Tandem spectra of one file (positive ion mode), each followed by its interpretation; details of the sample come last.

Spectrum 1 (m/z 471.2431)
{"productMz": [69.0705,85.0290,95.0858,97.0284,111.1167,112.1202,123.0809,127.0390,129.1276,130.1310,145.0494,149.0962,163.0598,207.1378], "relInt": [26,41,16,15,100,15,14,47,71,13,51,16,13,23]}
[M+H]+ of C20H38O12; a weak lead is CC(C)CCC(O)CCOC1OC(CO)C(O)C(O)C1OC1OC(CO)C(O)C(O)C1O or something close to it. Class: Fatty Acyls. RT = 3.6 min.
Structure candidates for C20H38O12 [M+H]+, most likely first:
  65% CC(C)CCC(O)CCOC1OC(CO)C(O)C(O)C1OC1OC(CO)C(O)C(O)C1O
  35% not listed

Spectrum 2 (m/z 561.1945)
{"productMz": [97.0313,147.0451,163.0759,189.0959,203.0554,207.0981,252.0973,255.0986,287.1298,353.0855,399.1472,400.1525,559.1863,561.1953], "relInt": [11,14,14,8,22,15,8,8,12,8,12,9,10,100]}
Best ion formula, uncertain: C26H34NaO12+. A better scan would help confirm this. RT = 3.6 min

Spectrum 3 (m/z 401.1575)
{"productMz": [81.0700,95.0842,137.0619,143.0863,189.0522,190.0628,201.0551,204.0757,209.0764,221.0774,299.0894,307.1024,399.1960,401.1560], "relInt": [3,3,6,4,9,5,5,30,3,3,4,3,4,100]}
Best ion formula, uncertain: C20H26NaO7+. RT = 3.9 min.
Structure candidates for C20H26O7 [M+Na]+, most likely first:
  12% 4,7,9,9'-Tetrahydroxy-3,3'-dimethoxy-8-O-4'-neolignan, COc1cc(C(O)C(CO)Oc2ccc(CCCO)cc2OC)ccc1O
  3% CCc1cc(OC)c(OC(CO)C(O)c2ccc(OC)c(O)c2)c(OC)c1 (in silico)
  85% not listed

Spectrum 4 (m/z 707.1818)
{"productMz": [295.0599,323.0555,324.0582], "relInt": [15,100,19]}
Best ion formula, uncertain: C32H35O18+. RT = 3.5 min

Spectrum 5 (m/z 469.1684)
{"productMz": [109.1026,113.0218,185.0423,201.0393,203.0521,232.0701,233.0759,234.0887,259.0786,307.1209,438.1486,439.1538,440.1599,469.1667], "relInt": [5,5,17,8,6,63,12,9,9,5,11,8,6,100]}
[M+Na]+ of C20H30O11; a weak lead is COc1cc(C=CCO)cc(OC)c1OC(CO)COC1OC(CO)C(O)C(O)C1O or something close to it. Class: Organooxygen compounds. RT = 3.3 min.
Structure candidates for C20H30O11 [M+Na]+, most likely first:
  61% COc1cc(C=CCO)cc(OC)c1OC(CO)COC1OC(CO)C(O)C(O)C1O
  39% not listed

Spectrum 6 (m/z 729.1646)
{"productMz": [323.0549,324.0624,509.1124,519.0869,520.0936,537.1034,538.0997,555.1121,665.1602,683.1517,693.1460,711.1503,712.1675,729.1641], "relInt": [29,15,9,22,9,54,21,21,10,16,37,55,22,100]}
Best ion formula, uncertain: C32H34NaO18+. RT = 3.5 min.
Structure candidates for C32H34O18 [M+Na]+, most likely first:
  14% O=C(OC1CC(O)(C(=O)O)CC(O)C1O)C1=Cc2cc(O)c(O)cc2C(c2ccc(O)c(O)c2)C1C(=O)OC1CC(O)(C(=O)O)CC(O)C1O
  7% O=C(C=Cc1cc(O)c2c(c1)C(C(=O)OC1CC(O)(C(=O)O)CC(O)C1O)C(c1ccc(O)c(O)c1)O2)OC1CC(O)(C(=O)O)CC(O)C1O
  5% O=C(C=Cc1cc(O)c2c(c1)C(c1ccc(O)c(O)c1)C(C(=O)OC1CC(O)(C(=O)O)CC(O)C1O)O2)OC1CC(O)(C(=O)O)CC(O)C1O
  4% O=C(C=Cc1cc(O)c(O)c(-c2cc(C=CC(=O)OC3CC(O)(C(=O)O)CC(O)C3O)cc(O)c2O)c1)OC1CC(O)(C(=O)O)CC(O)C1O
  3% O=C(C=Cc1ccc(O)c2c1C(C(=O)OC1CC(O)(C(=O)O)CC(O)C1O)C(c1ccc(O)c(O)c1)O2)OC1CC(O)(C(=O)O)CC(O)C1O
  67% not listed

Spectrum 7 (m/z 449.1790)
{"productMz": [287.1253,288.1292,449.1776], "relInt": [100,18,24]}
C21H30NaO9+; most likely C21H30O9 as [M+Na]+. No structure assigned. A better scan would help confirm this. RT = 3.8 min

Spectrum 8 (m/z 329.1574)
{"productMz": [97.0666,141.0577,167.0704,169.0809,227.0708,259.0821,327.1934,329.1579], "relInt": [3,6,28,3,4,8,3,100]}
Best ion formula, uncertain: C15H22N4NaO3+. Another ion of the same compound would help confirm this. RT = 3.3 min

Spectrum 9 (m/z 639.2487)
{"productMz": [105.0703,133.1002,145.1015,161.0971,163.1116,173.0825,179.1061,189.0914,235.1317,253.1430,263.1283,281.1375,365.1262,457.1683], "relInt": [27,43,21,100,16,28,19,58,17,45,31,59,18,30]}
By mass alone: 145.1015 C11H13+, 105.0703 C8H9+. RT = 3.9 min

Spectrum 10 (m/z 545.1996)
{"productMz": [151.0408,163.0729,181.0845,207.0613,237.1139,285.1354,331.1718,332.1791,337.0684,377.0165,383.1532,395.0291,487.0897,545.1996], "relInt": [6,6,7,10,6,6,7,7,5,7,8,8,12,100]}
Best ion formula, uncertain: C26H34NaO11+. RT = 3.8 min

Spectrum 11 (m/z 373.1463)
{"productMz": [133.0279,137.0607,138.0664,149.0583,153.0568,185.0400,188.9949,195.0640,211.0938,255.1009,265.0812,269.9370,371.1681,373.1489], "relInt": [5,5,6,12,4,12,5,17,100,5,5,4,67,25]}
Losses from the precursor: C6H10O5 to 211.0938. By mass alone: 138.0664 C6H8N3O+. RT = 3.6 min

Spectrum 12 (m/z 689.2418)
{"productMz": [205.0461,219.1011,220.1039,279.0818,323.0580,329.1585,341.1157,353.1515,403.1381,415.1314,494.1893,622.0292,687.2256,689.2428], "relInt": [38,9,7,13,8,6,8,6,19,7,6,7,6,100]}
C32H42NaO15+; most likely C32H42O15 as [M+Na]+. No structure assigned. Class: Lignan glycosides. Another ion of the same compound would help confirm this. RT = 3.7 min

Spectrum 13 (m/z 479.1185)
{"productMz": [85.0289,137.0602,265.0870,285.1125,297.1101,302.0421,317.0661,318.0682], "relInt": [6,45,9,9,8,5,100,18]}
Best ion formula, uncertain: C22H23O12+. Another ion of the same compound would help confirm this. RT = 4.0 min

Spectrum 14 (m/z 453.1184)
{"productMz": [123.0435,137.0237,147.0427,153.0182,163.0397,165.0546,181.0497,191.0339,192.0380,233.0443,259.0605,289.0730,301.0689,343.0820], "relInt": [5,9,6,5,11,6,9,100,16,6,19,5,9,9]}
[M+H]+ of C24H20O9; best candidate, uncertain: Cinchonain-Ib, O=C1CC(c2ccc(O)c(O)c2)c2c(cc(O)c3c2OC(c2ccc(O)c(O)c2)C(O)C3)O1. Class: Flavonoids. RT = 3.8 min.
Structure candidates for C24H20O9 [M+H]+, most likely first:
  63% Cinchonain-Ib, O=C1CC(c2ccc(O)c(O)c2)c2c(cc(O)c3c2OC(c2ccc(O)c(O)c2)C(O)C3)O1
  5% cinchonain Id, O=C1CC(c2ccc(O)c(O)c2)c2c(O)cc3c(c2O1)CC(O)C(c1ccc(O)c(O)c1)O3
  4% O=C1CC(c2ccc(O)c(O)c2)c2c(cc3c(c2O)CC(O)C(c2ccc(O)c(O)c2)O3)O1
  28% not listed

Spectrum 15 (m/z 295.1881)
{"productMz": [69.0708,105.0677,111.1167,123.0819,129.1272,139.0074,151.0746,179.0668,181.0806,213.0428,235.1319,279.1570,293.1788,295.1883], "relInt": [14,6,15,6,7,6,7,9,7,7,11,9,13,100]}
Best ion formula, uncertain: C15H28NaO4+. RT = 4.1 min

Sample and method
Species named by the depositors: Homo sapiens
Mass spectrometer: maXis
Preparation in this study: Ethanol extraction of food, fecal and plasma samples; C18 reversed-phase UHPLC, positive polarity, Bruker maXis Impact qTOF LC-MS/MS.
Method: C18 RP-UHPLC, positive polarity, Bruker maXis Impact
Extract: ethanol
Material: pear.A
Dataset: CIAO C18-LC-MS/MS Positive Polarity
